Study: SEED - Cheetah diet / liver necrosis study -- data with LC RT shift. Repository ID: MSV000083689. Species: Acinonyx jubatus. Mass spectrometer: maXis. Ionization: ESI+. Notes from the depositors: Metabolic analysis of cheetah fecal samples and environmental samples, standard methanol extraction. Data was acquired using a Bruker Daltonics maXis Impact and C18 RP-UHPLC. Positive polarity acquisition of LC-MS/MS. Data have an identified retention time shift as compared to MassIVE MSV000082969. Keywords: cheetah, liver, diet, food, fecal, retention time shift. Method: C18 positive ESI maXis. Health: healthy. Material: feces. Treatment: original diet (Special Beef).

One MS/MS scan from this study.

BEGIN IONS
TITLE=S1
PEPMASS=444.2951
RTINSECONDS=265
85.026 44
93.070 41 C7H9+
121.101 42 C9H13+
145.105 42
154.134 112
185.100 125
188.106 211
202.123 225 C13H16NO+
205.157 56
216.138 999 C14H18NO+
217.142 166
223.172 41
233.087 96
294.164 47
327.137 94
401.237 346
402.239 55
444.297 488 C23H42NO7+ precursor
END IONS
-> Best ion formula, uncertain: C23H42NO7+. A better scan would help confirm this. (p = 0.74)
